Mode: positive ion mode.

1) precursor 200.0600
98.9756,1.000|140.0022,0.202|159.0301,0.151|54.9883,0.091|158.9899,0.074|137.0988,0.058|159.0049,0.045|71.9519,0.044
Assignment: Reads as calcium adduct ion (CaC7H14NO3+). Confidence 0.58. Eluted at 156 s.

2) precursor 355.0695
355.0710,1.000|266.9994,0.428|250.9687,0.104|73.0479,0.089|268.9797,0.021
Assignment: Reads as siloxane background ion. Confidence 0.95. Eluted at 179 s.

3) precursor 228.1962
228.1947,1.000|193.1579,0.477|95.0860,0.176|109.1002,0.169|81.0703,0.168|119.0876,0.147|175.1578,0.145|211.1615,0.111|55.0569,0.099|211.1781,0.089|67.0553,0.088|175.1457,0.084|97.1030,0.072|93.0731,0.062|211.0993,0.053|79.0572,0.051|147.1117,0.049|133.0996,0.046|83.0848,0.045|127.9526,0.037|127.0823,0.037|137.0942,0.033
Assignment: Neutral losses: H2O + NH3 to 193.1579. [M+H]+ of C13H25NO2; a weak lead is 13-aminotridec-8-enoic acid, NCCCCC=CCCCCCCC(=O)O or something close to it. Likely class: Fatty Acyls. This scan alone may not settle the call. Confidence 0.64. Eluted at 184 s.
Possible structures for C13H25NO2 [M+H]+ (probability): 13-aminotridec-8-enoic acid, NCCCCC=CCCCCCCC(=O)O 0.64 | 1-(heptan-2-ylamino)cyclopentane-1-carboxylic acid, CCCCCC(C)NC1(C(=O)O)CCCC1 0.03 | other 0.33

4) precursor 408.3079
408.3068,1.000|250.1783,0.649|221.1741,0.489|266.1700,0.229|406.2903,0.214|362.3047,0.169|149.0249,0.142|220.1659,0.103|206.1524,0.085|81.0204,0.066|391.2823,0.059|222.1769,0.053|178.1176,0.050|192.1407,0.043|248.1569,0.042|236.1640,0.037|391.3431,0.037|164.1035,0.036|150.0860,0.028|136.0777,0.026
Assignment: Neutral losses: CH2O2 to 362.3047. The ion is C24H42NO4+. Likely class: Benzene and substituted derivatives. This scan alone may not settle the call. Confidence 0.92. Eluted at 184 s.

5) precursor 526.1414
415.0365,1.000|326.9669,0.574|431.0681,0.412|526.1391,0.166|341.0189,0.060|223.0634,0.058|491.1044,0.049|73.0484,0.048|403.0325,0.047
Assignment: Reads as siloxane background ion. Confidence 0.95. Eluted at 212 s.

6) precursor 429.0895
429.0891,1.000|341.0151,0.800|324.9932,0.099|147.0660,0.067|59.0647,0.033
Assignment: Reads as siloxane background ion. Confidence 0.95. Eluted at 215 s.

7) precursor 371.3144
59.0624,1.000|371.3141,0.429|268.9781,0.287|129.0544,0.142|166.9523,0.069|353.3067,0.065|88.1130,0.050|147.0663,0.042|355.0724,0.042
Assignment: The ion is C22H43O4+. This scan alone may not settle the call. Eluted at 153 s.

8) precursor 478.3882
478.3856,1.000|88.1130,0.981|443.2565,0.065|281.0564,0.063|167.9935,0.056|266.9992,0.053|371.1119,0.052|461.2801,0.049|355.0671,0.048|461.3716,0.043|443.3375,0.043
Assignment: Tentative composition C29H52NO4+. This scan alone may not settle the call. Confidence 0.77. Eluted at 150 s.

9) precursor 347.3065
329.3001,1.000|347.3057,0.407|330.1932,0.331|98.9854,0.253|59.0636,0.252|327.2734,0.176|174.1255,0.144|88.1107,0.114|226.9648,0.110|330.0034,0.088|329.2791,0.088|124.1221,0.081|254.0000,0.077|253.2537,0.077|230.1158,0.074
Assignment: Tentative composition C20H41O4+. What was isolated is the M+2 isotope of that ion. Eluted at 194 s.

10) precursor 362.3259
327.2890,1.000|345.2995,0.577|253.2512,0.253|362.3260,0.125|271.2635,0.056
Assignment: Neutral losses: NH3 to 345.2995, H2O + NH3 to 327.2890. Main product ions: 345.2995 C20H41O4+, 327.2890 C20H39O3+. Likely the lipid MG 17:0 (C20H40O4, [M+NH4]+). Confidence 0.83. Eluted at 190 s.

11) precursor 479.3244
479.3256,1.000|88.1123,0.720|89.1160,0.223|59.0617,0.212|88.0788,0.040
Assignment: Low-mass fragments fit 88.1123 C5H14N+, 59.0617 C2H7N2+. Eluted at 201 s.

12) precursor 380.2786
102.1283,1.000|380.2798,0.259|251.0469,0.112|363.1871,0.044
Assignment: Low-mass fragments fit 102.1283 C6H16N+. Candidate ion formulas, none certain: C22H38NO4+, score 0.51. The first would be C22H37NO4 as [M+H]+. Eluted at 141 s.

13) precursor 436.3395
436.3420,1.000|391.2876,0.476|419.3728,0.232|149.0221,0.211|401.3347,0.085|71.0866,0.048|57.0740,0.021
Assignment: Fragments: 391.2876 C24H39O4+, 149.0221 C8H5O3+, 71.0866 C5H11+. Likely formula C26H42O4 ([M+NH4]+, ion C26H46NO4+). Likely class: Benzene and substituted derivatives. Confidence 0.88. Eluted at 216 s.

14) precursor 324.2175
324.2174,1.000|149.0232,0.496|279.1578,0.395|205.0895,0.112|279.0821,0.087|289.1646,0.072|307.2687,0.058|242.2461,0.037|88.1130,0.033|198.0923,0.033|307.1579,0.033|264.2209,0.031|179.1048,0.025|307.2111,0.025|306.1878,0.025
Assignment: Neutral losses: C2H7N to 279.1578. Tentative composition C18H30NO4+. This scan alone may not settle the call. Confidence 0.84. Eluted at 147 s.

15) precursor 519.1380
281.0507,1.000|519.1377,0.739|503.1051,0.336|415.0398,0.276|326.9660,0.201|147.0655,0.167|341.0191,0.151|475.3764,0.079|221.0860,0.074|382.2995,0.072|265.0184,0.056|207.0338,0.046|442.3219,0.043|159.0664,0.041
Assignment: Reads as siloxane background ion. Confidence 0.95. Eluted at 177 s.

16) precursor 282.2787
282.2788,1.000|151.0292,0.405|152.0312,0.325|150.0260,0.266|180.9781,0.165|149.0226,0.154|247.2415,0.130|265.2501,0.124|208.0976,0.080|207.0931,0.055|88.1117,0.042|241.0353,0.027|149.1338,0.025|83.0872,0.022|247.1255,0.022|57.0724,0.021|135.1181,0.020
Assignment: Neutral losses: NH3 to 265.2501, H2O + NH3 to 247.2415. Fragments: 265.2501 C18H33O+, 247.2415 C18H31+, 149.1338 C11H17+, 88.1117 C5H14N+. Tentative composition C18H36NO+. Eluted at 166 s.

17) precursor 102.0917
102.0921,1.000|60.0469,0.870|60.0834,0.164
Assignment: Tentative composition C5H12NO+. Eluted at 149 s.

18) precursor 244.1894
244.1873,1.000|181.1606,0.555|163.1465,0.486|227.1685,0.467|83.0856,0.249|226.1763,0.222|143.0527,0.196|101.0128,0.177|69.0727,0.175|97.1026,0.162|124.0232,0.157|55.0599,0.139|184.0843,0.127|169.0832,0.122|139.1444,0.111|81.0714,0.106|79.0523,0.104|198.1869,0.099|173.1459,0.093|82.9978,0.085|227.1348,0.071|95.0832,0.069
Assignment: Low-mass fragments fit 83.0856 C6H11+. Eluted at 199 s.

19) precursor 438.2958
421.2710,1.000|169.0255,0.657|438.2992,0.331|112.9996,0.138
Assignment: Neutral losses: NH3 to 421.2710. Candidate ion formulas, none certain: C21H45NO6P+, score 0.15. Eluted at 199 s.

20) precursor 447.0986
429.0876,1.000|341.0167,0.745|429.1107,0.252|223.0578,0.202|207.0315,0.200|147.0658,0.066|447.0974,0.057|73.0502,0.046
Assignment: Reads as siloxane background ion. Confidence 0.95. Eluted at 216 s.

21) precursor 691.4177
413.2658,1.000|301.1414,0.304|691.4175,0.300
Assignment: Tentative composition C40H60NaO8+. This scan alone may not settle the call. Confidence 0.79. Eluted at 209 s.

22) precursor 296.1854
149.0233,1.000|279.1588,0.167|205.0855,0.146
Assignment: Neutral losses: NH3 to 279.1588. Fragments: 279.1588 C16H23O4+, 149.0233 C8H5O3+. [M+NH4]+ of C16H22O4; probably Dibutyl phthalate, CCCCOC(=O)c1ccccc1C(=O)OCCCC or a near isomer. Likely class: Benzene and substituted derivatives. Confidence 0.90. Eluted at 194 s.
Possible structures for C16H22O4 [M+NH4]+ (probability): Dibutyl phthalate, CCCCOC(=O)c1ccccc1C(=O)OCCCC 0.45 | Diisobutyl phthalate, CC(C)COC(=O)c1ccccc1C(=O)OCC(C)C 0.03 | other 0.52

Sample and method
This injection: material: lipid standards; method: QTOF positive mode; run type: standard
Title: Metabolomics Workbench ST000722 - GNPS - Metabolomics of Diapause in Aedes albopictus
